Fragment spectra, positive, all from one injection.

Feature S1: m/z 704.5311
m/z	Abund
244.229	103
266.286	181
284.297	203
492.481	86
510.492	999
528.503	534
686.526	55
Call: Ion formula probably C38H74NO10+. The call may need more than this one scan. It comes off at 7.9 min.

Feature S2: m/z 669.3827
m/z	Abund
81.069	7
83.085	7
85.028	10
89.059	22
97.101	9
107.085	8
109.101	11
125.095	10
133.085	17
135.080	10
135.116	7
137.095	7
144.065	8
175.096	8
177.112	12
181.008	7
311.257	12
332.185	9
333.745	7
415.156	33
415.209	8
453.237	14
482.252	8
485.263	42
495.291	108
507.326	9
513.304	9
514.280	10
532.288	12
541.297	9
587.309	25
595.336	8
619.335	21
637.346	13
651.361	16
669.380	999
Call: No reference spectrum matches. No confident formula. Low-mass fragments fit 144.065 C6H10NO3+, 137.095 C9H13O+, 135.080 C9H11O+, 133.085 C6H13O3+, 125.095 C8H13O+, 109.101 C8H13+, 107.085 C8H11+, 97.101 C7H13+, 89.059 C4H9O2+, 85.028 C4H5O2+, 83.085 C6H11+, 81.069 C6H9+. Commonly read as 133.085 (polyethylene glycol unit), 89.059 (polyethylene glycol unit), though other structures fit. It comes off at 10.2 min.

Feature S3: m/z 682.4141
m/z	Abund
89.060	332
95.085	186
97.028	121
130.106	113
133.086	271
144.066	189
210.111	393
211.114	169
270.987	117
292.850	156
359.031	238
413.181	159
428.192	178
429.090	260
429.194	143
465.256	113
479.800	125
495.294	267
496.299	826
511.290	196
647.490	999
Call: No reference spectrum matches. No confident formula. Low-mass fragments fit 144.066 C6H10NO3+, 133.086 C6H13O3+, 97.028 C5H5O2+, 95.085 C7H11+, 89.060 C4H9O2+. Commonly read as 133.086 (polyethylene glycol unit), 89.060 (polyethylene glycol unit), though other structures fit. It comes off at 10.1 min.

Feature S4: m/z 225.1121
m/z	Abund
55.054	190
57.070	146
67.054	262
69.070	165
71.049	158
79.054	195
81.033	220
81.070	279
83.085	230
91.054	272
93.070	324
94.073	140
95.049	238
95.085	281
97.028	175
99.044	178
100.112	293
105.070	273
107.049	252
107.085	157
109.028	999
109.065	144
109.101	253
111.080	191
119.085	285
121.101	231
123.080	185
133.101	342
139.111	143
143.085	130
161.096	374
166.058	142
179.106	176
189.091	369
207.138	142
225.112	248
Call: C12H17O4+; most likely C12H16O4 as [M+H]+. No structure assigned. (p = 0.81). It comes off at 7.1 min.
Peak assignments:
- 55.054: C4H7+
- 57.070: C4H9+
- 67.054: C5H7+
- 69.070: C5H9+
- 71.049: C4H7O+
- 79.054: C6H7+
- 81.033: C5H5O+
- 81.070: C6H9+
- 83.085: C6H11+
- 91.054: C7H7+
- 93.070: C7H9+
- 95.049: C6H7O+
- 95.085: C7H11+
- 97.028: C5H5O2+
- 99.044: C5H7O2+
- 105.070: C8H9+
- 107.049: C7H7O+
- 107.085: C8H11+
- 109.028: C6H5O2+
- 109.065: C7H9O+
- 109.101: C8H13+
- 111.080: C7H11O+
- 119.085: C9H11+
- 121.101: C9H13+
- 123.080: C8H11O+
- 133.101: C10H13+ loss of C2H4O4
- 139.111: C9H15O+ loss of C3H2O3
- 143.085: C11H11+ loss of CH6O4
- 161.096: C11H13O+ loss of CH2O2 + H2O
- 179.106: C11H15O2+ loss of CH2O2
- 189.091: C12H13O2+ loss of 2 H2O
- 225.112: C12H17O4+ precursor

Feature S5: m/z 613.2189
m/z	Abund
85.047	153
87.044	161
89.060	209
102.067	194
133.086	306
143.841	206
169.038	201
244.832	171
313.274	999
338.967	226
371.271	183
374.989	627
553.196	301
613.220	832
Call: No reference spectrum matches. No confident formula. Precursor loses C2H4O2 to 553.196. Low-mass fragments fit 133.086 C6H13O3+, 89.060 C4H9O2+, 87.044 C4H7O2+. Commonly read as 133.086 (polyethylene glycol unit), 89.060 (polyethylene glycol unit), though other structures fit. It comes off at 14.0 min.

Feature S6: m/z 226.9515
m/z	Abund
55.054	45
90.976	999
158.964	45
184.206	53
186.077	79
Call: Reads as salt cluster ion (C3H3O6Na4+). (p = 0.97). It comes off at 12.9 min.

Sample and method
Instrument: Orbitrap Fusion Lumos
Method: positive mode, MS2, Orbitrap Fusion Lumos
Material: algal extract
Data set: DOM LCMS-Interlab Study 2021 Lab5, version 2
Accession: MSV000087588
